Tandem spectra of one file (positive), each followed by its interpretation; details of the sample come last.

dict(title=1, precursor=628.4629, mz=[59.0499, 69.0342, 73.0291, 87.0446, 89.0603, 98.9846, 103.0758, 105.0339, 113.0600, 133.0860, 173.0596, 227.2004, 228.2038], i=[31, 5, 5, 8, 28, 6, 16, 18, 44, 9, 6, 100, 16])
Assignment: By mass alone: 113.0600 C6H9O2+, 103.0758 C5H11O2+, 89.0603 C4H9O2+, 87.0446 C4H7O2+, 69.0342 C4H5O+, 59.0499 C3H7O+. Commonly read as 89.0603 (polyethylene glycol unit), though other structures fit. Elutes at 1269 s.

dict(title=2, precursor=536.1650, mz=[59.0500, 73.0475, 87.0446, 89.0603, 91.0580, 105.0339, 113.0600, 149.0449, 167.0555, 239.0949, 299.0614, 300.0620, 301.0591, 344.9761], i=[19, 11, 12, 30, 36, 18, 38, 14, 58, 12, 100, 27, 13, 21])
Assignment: Reads as siloxane background ion. Elutes at 1271 s.

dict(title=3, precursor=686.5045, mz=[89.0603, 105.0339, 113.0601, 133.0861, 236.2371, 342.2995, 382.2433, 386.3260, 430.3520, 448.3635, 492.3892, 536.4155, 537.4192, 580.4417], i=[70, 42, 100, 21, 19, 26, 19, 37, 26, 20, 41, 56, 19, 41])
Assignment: By mass alone: 113.0601 C6H9O2+, 89.0603 C4H9O2+. Commonly read as 89.0603 (polyethylene glycol unit), though other structures fit. Elutes at 1270 s.

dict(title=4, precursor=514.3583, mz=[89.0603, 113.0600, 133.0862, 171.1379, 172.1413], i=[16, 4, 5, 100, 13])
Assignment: By mass alone: 89.0603 C4H9O2+. Commonly read as 89.0603 (polyethylene glycol unit), though other structures fit. Elutes at 1270 s.

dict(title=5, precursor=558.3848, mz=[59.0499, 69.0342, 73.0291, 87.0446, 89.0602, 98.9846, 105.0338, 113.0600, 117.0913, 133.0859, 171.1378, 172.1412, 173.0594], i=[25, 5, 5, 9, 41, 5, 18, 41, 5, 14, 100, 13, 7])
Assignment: By mass alone: 117.0913 C6H13O2+, 113.0600 C6H9O2+, 89.0602 C4H9O2+, 87.0446 C4H7O2+, 73.0291 C3H5O2+, 59.0499 C3H7O+. Commonly read as 89.0602 (polyethylene glycol unit), though other structures fit. Elutes at 1269 s.

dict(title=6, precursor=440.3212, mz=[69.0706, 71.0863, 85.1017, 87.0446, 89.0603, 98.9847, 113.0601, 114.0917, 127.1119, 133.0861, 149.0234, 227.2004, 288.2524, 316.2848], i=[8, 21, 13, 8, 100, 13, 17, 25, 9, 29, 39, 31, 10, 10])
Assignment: By mass alone: 127.1119 C8H15O+, 114.0917 C6H12NO+, 113.0601 C6H9O2+, 89.0603 C4H9O2+, 87.0446 C4H7O2+, 85.1017 C6H13+, 71.0863 C5H11+, 69.0706 C5H9+. Commonly read as 89.0603 (polyethylene glycol unit), though other structures fit. Elutes at 1271 s.

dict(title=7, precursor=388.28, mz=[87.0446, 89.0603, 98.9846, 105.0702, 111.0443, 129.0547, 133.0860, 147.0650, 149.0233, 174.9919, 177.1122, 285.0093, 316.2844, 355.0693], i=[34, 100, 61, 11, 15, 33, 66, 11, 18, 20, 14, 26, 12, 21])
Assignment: By mass alone: 111.0443 C6H7O2+, 105.0702 C8H9+, 89.0603 C4H9O2+, 87.0446 C4H7O2+. Commonly read as 89.0603 (polyethylene glycol unit), though other structures fit. Elutes at 1269 s.

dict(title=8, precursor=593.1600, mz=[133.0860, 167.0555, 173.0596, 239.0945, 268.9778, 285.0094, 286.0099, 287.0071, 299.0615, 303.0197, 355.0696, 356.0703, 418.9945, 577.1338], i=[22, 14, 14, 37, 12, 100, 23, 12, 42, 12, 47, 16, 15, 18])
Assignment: Reads as siloxane background ion. Elutes at 1270 s.

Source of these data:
Source: Theonella swinhoei
Instrument: Q Exactive
Material: whole sponge
Strain: yellow chemotype
Title: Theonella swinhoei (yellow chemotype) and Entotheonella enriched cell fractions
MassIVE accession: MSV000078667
